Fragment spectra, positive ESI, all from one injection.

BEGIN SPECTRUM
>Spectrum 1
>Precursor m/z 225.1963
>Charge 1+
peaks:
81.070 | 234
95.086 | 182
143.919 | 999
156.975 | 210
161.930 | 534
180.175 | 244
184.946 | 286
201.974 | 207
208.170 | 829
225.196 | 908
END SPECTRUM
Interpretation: Best ion formula, uncertain: C13H25N2O+. A better scan would help confirm this. Some main peaks are unassigned, so the spectrum may be mixed. It comes off at 271 s.

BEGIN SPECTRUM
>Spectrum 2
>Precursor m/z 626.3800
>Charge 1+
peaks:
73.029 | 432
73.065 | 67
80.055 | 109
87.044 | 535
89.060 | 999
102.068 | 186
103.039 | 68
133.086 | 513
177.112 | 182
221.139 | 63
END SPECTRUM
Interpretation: Low-mass fragments fit 133.086 C6H13O3+, 103.039 C4H7O3+, 89.060 C4H9O2+, 87.044 C4H7O2+, 73.065 C4H9O+, 73.029 C3H5O2+. Formula candidates: C35H52N3O7+, score 0.25. It comes off at 272 s.

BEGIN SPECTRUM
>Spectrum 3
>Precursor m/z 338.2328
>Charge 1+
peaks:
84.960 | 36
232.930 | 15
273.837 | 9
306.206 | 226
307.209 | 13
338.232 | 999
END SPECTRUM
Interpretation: Best ion formula, uncertain: C19H32NO4+. Estimated probability 0.87. It comes off at 273 s.
Peak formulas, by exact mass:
  m/z 338.232 precursor
  m/z 306.206 C18H28NO3+ loss of CH4O

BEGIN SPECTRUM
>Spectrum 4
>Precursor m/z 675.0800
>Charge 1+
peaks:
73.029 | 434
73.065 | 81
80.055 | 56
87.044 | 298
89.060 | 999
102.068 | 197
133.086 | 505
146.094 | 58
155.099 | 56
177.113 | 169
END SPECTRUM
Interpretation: Low-mass fragments fit 89.060 C4H9O2+, 87.044 C4H7O2+, 73.065 C4H9O+, 73.029 C3H5O2+. It comes off at 278 s.

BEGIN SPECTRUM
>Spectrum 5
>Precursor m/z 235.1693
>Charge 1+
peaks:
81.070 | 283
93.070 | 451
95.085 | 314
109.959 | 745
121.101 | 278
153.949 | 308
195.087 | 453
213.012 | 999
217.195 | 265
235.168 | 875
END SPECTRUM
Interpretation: Ion formula C15H23O2+; adduct and structure open. It comes off at 280 s.

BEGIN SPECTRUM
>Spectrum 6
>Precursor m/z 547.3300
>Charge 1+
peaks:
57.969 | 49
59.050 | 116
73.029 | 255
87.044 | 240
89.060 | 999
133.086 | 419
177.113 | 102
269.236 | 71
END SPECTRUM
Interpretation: Likely dodecaethylene glycol, OCCOCCOCCOCCOCCOCCOCCOCCOCCOCCOCCOCCO (C24H50O13, [M+H]+). Likely class: Organooxygen compounds. Estimated probability 0.82. It comes off at 283 s.
Candidates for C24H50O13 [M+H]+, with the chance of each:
  dodecaethylene glycol, OCCOCCOCCOCCOCCOCCOCCOCCOCCOCCOCCOCCO 0.82
  something else 0.18
Peak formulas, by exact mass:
  m/z 177.113 C8H17O4+
  m/z 133.086 C6H13O3+
  m/z 89.060 C4H9O2+
  m/z 87.044 C4H7O2+
  m/z 73.029 C3H5O2+
  m/z 59.050 C3H7O+

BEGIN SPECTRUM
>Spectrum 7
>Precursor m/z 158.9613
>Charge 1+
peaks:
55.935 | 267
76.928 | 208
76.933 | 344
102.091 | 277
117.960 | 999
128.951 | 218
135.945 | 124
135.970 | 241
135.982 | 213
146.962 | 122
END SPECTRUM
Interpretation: Reads as inorganic or metal-containing ion. Estimated probability 0.80. It comes off at 285 s.

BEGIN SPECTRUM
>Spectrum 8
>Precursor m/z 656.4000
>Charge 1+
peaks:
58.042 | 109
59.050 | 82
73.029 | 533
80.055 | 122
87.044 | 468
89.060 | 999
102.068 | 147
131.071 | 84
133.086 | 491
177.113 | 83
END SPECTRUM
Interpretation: Best ion formula, uncertain: C34H58NO11+. Estimated probability 0.65. It comes off at 287 s.
Peak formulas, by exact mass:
  m/z 177.113 C8H17O4+
  m/z 133.086 C6H13O3+
  m/z 131.071 C6H11O3+
  m/z 89.060 C4H9O2+
  m/z 87.044 C4H7O2+
  m/z 73.029 C3H5O2+
  m/z 59.050 C3H7O+

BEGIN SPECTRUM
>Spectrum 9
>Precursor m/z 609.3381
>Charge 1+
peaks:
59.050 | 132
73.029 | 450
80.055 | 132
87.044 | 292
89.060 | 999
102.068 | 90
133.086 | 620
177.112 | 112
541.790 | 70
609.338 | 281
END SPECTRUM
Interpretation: Low-mass fragments fit 133.086 C6H13O3+, 89.060 C4H9O2+, 87.044 C4H7O2+, 73.029 C3H5O2+, 59.050 C3H7O+. Formula candidates: C31H49N2O10+, score 0.12. It comes off at 290 s.

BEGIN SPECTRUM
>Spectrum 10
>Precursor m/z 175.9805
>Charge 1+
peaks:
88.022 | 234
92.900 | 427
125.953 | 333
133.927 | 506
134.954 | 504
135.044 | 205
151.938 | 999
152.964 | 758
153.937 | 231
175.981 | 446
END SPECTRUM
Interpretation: Reads as inorganic or metal-containing ion. Estimated probability 0.80. It comes off at 296 s.

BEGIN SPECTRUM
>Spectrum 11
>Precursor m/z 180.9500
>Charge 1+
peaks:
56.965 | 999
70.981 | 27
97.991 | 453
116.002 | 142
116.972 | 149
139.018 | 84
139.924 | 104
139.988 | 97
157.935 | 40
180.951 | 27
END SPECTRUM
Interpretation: Reads as inorganic or metal-containing ion. Estimated probability 0.80. It comes off at 297 s.

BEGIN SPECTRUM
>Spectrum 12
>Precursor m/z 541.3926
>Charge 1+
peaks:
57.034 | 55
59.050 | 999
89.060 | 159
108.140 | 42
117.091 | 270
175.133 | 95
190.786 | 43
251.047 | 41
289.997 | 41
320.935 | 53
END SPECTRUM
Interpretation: Likely PPG (9), CC(O)COC(C)COC(C)COC(C)COC(C)COC(C)COC(C)COC(C)COC(C)CO (C27H56O10, [M+H]+). Estimated probability 0.87. It comes off at 299 s.
Candidates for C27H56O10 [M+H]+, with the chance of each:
  PPG (9), CC(O)COC(C)COC(C)COC(C)COC(C)COC(C)COC(C)COC(C)COC(C)CO 0.87
  something else 0.13
Peak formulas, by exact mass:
  m/z 175.133 C9H19O3+
  m/z 117.091 C6H13O2+
  m/z 89.060 C4H9O2+
  m/z 59.050 C3H7O+
  m/z 57.034 C3H5O+

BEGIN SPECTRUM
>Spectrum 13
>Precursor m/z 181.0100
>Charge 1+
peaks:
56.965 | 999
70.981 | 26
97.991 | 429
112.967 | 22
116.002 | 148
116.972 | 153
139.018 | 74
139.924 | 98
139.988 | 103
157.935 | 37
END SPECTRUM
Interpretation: Reads as inorganic or metal-containing ion. Estimated probability 0.80. It comes off at 306 s.

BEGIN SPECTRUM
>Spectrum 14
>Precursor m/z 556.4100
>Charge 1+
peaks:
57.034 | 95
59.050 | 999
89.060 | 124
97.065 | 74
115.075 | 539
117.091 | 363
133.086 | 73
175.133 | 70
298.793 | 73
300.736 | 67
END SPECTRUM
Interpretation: Low-mass fragments fit 133.086 C6H13O3+, 97.065 C6H9O+, 89.060 C4H9O2+, 59.050 C3H7O+, 57.034 C3H5O+. Formula candidates: C33H54N3O4+, score 0.32. It comes off at 308 s.

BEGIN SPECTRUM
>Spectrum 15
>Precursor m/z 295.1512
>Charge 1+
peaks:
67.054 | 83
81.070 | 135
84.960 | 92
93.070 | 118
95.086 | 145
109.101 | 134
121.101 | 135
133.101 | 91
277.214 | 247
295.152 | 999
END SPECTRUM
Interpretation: Best ion formula, uncertain: C14H24NaO5+. Estimated probability 0.52. It comes off at 309 s.
Peak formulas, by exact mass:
  m/z 295.152 precursor
  m/z 133.101 C10H13+ loss of C4H11NaO5
  m/z 121.101 C9H13+ loss of C5H11NaO5
  m/z 109.101 C8H13+ loss of C6H11NaO5
  m/z 95.086 C7H11+
  m/z 93.070 C7H9+
  m/z 81.070 C6H9+
  m/z 67.054 C5H7+

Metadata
Acquired on: Q Exactive
Run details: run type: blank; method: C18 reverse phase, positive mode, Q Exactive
Data set: ONR Primary - plasma
